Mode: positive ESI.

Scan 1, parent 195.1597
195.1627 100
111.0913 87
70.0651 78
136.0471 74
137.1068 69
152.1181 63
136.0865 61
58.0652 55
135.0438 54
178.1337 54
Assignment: Neutral losses: NH3 to 178.1337, C3H9N to 136.0865. Low-mass fragments fit 152.1181 C8H14N3+, 137.1068 C8H13N2+, 136.0865 C7H10N3+, 111.0913 C6H11N2+, 70.0651 C4H8N+, 58.0652 C3H8N+. Often a marker: 70.0651 (proline immonium); isomers are possible. Formula: undetermined. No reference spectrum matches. RT = 249 s

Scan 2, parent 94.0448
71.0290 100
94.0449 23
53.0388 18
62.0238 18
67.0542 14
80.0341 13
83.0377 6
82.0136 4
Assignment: Formula: undetermined. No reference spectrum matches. RT = 229 s

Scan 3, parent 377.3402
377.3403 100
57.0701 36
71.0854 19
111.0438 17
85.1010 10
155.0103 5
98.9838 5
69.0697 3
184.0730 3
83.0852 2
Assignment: Tentatively 5-Nonadecylresorcinol, CCCCCCCCCCCCCCCCCCCc1cc(O)cc(O)c1 or a related isomer (C25H44O2, [M+H]+). Likely class: Phenols. Confidence 0.58. RT = 212 s.
Peaks:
  57.0701 C4H9+
  69.0697 C5H9+
  71.0854 C5H11+
  83.0852 C6H11+
  85.1010 C6H13+
  111.0438 C6H7O2+
  377.3403 C25H45O2+ precursor
Candidates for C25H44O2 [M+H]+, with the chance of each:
  5-Nonadecylresorcinol, CCCCCCCCCCCCCCCCCCCc1cc(O)cc(O)c1: 58%
  none of these: 42%

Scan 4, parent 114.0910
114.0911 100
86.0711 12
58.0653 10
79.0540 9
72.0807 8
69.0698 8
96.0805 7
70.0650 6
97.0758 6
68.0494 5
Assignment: The ion is C6H12NO+. Confidence 1.00. RT = 270 s.
Peaks:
  58.0653 C3H8N+ (C3H4O lost)
  68.0494 C4H6N+ (C2H6O lost)
  69.0698 C5H9+ (CH3NO lost)
  70.0650 C4H8N+ (C2H4O lost)
  72.0807 C4H10N+ (C2H2O lost)
  79.0540 C6H7+ (H2O + NH3 lost)
  96.0805 C6H10N+ (H2O lost)
  114.0911 C6H12NO+ precursor
Candidates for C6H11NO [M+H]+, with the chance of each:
  Caprolactam, OC1=NCCCCC1: 31%
  3-iminohexan-2-one, CCCC(=N)C(C)=O: 8%
  2-hydroxyhexanenitrile, CCCCC(O)C#N: 4%
  none of these: 57%

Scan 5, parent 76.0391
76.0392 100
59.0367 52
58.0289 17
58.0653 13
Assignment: C2H6NO2+; most likely C2H5NO2 as [M+H]+. No structure assigned. Confidence 0.99. RT = 256 s.
Peaks:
  58.0289 C2H4NO+ (H2O lost)
  76.0392 C2H6NO2+ precursor
Candidates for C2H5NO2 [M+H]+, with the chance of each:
  aci-nitroethane, CC=[N+]([O-])O: 22%
  Acetohydroxamic acid, CC(=O)NO: 11%
  N-hydroxy-N-methylformamide, CN(O)C=O: 4%
  N-methoxymethanimine oxide, C=[N+]([O-])OC: 3%
  none of these: 60%

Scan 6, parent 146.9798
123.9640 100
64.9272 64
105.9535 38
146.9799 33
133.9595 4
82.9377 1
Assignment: Likely inorganic or metal-containing ion. Confidence 0.80. RT = 270 s

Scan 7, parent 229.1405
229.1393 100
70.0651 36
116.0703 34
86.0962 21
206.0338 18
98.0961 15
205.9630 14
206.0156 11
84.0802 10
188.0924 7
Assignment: Low-mass fragments fit 98.0961 C6H12N+, 86.0962 C5H12N+, 84.0802 C5H10N+, 70.0651 C4H8N+. Often a marker: 86.0962 (leucine or isoleucine immonium), 84.0802 (lysine or pipecolate immonium), 70.0651 (proline immonium); isomers are possible. Formula: undetermined. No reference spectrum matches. RT = 240 s

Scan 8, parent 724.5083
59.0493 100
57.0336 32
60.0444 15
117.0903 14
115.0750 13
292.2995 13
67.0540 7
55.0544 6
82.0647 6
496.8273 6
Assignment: Low-mass fragments fit 117.0903 C6H13O2+, 115.0750 C6H11O2+, 82.0647 C5H8N+, 67.0540 C5H7+, 60.0444 C2H6NO+, 59.0493 C3H7O+, 57.0336 C3H5O+, 55.0544 C4H7+. Candidate ion formulas, none certain: C39H70N3O9+ 0.12. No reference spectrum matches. RT = 255 s

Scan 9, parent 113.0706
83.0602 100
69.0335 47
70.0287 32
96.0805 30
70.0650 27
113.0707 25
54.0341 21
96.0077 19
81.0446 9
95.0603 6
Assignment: C5H9N2O+; most likely C5H8N2O as [M+H]+. No structure assigned. Confidence 0.73. RT = 251 s.
Peaks:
  54.0341 C3H4N+ (C2H5NO lost)
  69.0335 C4H5O+ (CH4N2 lost)
  70.0287 C3H4NO+ (C2H5N lost)
  70.0650 C4H8N+ (HNCO lost)
  81.0446 C4H5N2+ (CH4O lost)
  83.0602 C4H7N2+ (CH2O lost)
  95.0603 C5H7N2+ (H2O lost)
  113.0707 C5H9N2O+ precursor
Candidates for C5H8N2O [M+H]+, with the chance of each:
  2H-pyrimidin-1-ylmethanol, OCN1C=CC=NC1: 13%
  none of these: 87%

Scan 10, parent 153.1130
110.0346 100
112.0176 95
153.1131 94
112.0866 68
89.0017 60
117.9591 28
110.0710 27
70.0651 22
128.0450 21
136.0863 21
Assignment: Best ion formula, uncertain: C7H13N4+. RT = 214 s

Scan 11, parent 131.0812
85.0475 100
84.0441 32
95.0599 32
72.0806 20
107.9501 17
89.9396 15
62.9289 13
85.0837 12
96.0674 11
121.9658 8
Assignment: Best ion formula, uncertain: C5H11N2O2+. RT = 257 s

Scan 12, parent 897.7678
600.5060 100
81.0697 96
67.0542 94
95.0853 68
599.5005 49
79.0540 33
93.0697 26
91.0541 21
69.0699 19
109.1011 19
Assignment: The ion is C57H102NO6+. Likely class: Glycerolipids. The selected precursor is its M+1 isotope peak. Confidence 0.98. RT = 272 s

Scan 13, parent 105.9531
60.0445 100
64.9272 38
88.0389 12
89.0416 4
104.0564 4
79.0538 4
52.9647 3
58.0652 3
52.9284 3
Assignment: Formula: undetermined. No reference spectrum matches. RT = 250 s

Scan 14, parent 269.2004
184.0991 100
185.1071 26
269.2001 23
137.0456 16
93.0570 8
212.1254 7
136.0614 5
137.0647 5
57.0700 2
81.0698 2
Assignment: [M+H]+ of C18H24N2, probably 6PPD, CC(C)CC(C)Nc1ccc(Nc2ccccc2)cc1. Likely class: Organonitrogen compounds. Confidence 0.84. RT = 261 s.
Peaks:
  184.0991 C12H12N2+•
  185.1071 C12H13N2+ (C6H12 lost)
  269.2001 C18H25N2+ precursor
Candidates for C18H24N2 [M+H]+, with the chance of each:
  6PPD, CC(C)CC(C)Nc1ccc(Nc2ccccc2)cc1: 84%
  none of these: 16%

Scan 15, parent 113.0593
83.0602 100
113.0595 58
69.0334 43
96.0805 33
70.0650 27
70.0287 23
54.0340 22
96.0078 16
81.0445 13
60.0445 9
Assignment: Low-mass fragments fit 83.0602 C4H7N2+, 81.0445 C4H5N2+, 70.0287 C3H4NO+, 69.0334 C4H5O+, 54.0340 C3H4N+. Formula: undetermined. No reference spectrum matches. RT = 269 s

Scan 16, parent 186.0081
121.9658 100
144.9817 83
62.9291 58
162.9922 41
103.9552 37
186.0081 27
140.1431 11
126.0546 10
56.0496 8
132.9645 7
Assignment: Likely inorganic or metal-containing ion. Confidence 0.80. RT = 250 s

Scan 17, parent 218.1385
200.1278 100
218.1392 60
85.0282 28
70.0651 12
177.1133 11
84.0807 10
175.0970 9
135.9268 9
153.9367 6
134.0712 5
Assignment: Best ion formula, uncertain: C10H20NO4+. Confidence 0.84. RT = 235 s.
Peaks:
  70.0651 C4H8N+ (C6H12O4 lost)
  84.0807 C5H10N+ (C5H10O4 lost)
  85.0282 C4H5O2+ (C6H15NO2 lost)
  175.0970 C8H15O4+ (C2H5N lost)
  200.1278 C10H18NO3+ (H2O lost)
  218.1392 C10H20NO4+ precursor

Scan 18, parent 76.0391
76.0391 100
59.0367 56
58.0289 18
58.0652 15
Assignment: C2H6NO2+; most likely C2H5NO2 as [M+H]+. No structure assigned. Confidence 0.99. RT = 273 s.
Peaks:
  58.0289 C2H4NO+ (H2O lost)
  76.0391 C2H6NO2+ precursor
Candidates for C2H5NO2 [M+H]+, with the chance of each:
  aci-nitroethane, CC=[N+]([O-])O: 22%
  Acetohydroxamic acid, CC(=O)NO: 11%
  N-hydroxy-N-methylformamide, CN(O)C=O: 4%
  N-methoxymethanimine oxide, C=[N+]([O-])OC: 3%
  none of these: 60%

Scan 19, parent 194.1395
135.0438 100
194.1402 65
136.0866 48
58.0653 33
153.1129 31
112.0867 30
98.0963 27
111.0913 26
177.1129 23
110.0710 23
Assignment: Best ion formula, uncertain: C9H16N5+. Confidence 0.83. RT = 275 s.
Peaks:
  58.0653 C3H8N+ (C6H8N4 lost)
  98.0963 C6H12N+ (C3H4N4 lost)
  110.0710 C5H8N3+ (C4H8N2 lost)
  111.0913 C6H11N2+ (C3H5N3 lost)
  112.0867 C5H10N3+ (C4H6N2 lost)
  136.0866 C7H10N3+ (C2H6N2 lost)
  153.1129 C7H13N4+ (C2H3N lost)
  194.1402 C9H16N5+ precursor

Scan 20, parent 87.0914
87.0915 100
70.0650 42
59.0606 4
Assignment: [M+H]+ of C4H10N2; best candidate, uncertain: Piperazine, C1CNCCN1. Confidence 0.69. RT = 221 s.
Peaks:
  59.0606 C2H7N2+ (C2H4 lost)
  70.0650 C4H8N+ (NH3 lost)
  87.0915 C4H11N2+ precursor
Candidates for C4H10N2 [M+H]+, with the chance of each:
  Piperazine, C1CNCCN1: 69%
  pyrrolidin-3-amine, NC1CCNC1: 4%
  none of these: 27%

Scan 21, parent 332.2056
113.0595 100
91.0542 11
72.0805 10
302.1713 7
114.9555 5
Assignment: Candidate ion formulas, none certain: C16H30NO6+ 0.84. Under C16H30NO6+: main product ions: 113.0595 C6H9O2+, 91.0542 C7H7+, 72.0805 C4H10N+. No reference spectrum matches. RT = 242 s

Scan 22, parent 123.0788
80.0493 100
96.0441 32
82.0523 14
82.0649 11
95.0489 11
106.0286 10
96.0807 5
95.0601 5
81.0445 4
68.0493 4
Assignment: Low-mass fragments fit 95.0489 C6H7O+, 82.0649 C5H8N+, 80.0493 C5H6N+. Formula: undetermined. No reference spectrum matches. RT = 275 s

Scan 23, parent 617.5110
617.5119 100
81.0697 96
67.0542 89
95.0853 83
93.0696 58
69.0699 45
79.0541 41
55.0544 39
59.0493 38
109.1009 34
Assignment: Best ion formula, uncertain: C39H69O5+. RT = 217 s.
Peaks:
  55.0544 C4H7+
  59.0493 C3H7O+
  67.0542 C5H7+
  69.0699 C5H9+
  79.0541 C6H7+
  81.0697 C6H9+
  93.0696 C7H9+
  95.0853 C7H11+
  109.1009 C8H13+
  617.5119 C39H69O5+ precursor

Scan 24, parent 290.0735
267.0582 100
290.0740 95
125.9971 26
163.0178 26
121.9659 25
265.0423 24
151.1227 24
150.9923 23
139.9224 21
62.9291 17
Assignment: Formula: undetermined. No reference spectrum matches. RT = 247 s

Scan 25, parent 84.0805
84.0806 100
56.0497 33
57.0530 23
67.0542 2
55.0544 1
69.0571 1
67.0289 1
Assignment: C5H10N+; most likely C5H9N as [M+H]+. No structure assigned. Confidence 0.75. RT = 270 s.
Peaks:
  55.0544 C4H7+ (CH3N lost)
  56.0497 C3H6N+ (C2H4 lost)
  67.0542 C5H7+ (NH3 lost)
  84.0806 C5H10N+ precursor

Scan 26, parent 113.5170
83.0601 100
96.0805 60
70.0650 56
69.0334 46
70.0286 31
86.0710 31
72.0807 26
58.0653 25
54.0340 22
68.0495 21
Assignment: Formula: undetermined. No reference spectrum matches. RT = 255 s

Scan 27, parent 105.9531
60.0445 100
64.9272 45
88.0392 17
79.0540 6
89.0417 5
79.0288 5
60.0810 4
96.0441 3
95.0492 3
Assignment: Formula: undetermined. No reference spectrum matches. RT = 273 s

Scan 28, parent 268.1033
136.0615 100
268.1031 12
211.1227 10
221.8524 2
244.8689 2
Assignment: C10H14N5O4+; most likely C10H13N5O4 as [M+H]+. No structure assigned. Confidence 0.71. RT = 221 s.
Peaks:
  136.0615 C5H6N5+ (C5H8O4 lost)
  268.1031 C10H14N5O4+ precursor
Candidates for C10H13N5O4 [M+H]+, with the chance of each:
  2-(hydroxymethyl)-5-(2-imino-1H-purin-9-yl)oxolane-3,4-diol, N=c1nc2c(c[nH]1)ncn2C1OC(CO)C(O)C1O: 22%
  2-(6-aminopurin-9-yl)-5-methoxyoxolane-3,4-diol, COC1OC(n2cnc3c(N)ncnc32)C(O)C1O: 10%
  Adenosine, Nc1ncnc2c1ncn2C1OC(CO)C(O)C1O: 8%
  none of these: 60%

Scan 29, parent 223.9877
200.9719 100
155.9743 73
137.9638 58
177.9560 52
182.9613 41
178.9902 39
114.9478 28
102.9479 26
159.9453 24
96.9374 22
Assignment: Likely inorganic or metal-containing ion. Confidence 0.80. RT = 206 s

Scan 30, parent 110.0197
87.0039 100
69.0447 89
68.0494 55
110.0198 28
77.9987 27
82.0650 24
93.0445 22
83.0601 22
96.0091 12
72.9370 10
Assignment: Formula: undetermined. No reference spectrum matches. RT = 228 s

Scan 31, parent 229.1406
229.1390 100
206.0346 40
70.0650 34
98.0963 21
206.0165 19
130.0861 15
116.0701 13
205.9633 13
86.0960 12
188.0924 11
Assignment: Low-mass fragments fit 98.0963 C6H12N+, 86.0960 C5H12N+, 70.0650 C4H8N+. Often a marker: 86.0960 (leucine or isoleucine immonium), 70.0650 (proline immonium); isomers are possible. Formula: undetermined. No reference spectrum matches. RT = 275 s

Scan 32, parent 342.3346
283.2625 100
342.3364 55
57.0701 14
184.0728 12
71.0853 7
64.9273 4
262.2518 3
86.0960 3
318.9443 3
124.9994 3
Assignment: Tentatively hexadecanoylcholine, CCCCCCCCCCCCCCCC(=O)OCC[N+](C)(C)C or a related isomer (C21H44NO2, [M]+). Likely class: Organonitrogen compounds. Confidence 0.70. RT = 258 s.
Peaks:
  57.0701 C4H9+
  71.0853 C5H11+
  283.2625 C18H35O2+ (C3H9N lost)
  342.3364 C21H44NO2+ precursor
Candidates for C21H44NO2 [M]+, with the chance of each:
  hexadecanoylcholine, CCCCCCCCCCCCCCCC(=O)OCC[N+](C)(C)C: 70%
  none of these: 30%

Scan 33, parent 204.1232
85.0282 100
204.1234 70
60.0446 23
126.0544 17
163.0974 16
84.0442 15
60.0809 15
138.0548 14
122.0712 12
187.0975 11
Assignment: Best ion formula, uncertain: C9H18NO4+. This scan alone may not settle the call. Confidence 0.88. RT = 242 s.
Peaks:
  60.0446 C2H6NO+ (C7H12O3 lost)
  60.0809 C3H10N+ (C6H8O4 lost)
  84.0442 C4H6NO+ (C5H12O3 lost)
  85.0282 C4H5O2+ (C5H13NO2 lost)
  126.0544 C6H8NO2+ (C3H10O2 lost)
  138.0548 C7H8NO2+ (C2H10O2 lost)
  204.1234 C9H18NO4+ precursor
Candidates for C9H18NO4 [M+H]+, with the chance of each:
  Acetylcarnitine, CC(=O)OC(CC(=O)O)C[N+](C)(C)C: 30%
  none of these: 70%

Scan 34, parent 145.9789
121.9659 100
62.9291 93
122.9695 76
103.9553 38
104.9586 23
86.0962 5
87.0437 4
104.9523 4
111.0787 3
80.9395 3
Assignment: Likely inorganic or metal-containing ion. Confidence 0.80. RT = 241 s

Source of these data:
Sample origin: Mus musculus
Acquired on: Q Exactive
Run details: stomach position: middle; health: uninfected; method: C8 reverse phase, positive ESI, Q Exactive Plus, ddMS2; material: stomach tissue; time: 89 days
Data set: Mice GIMap Stomach Positive
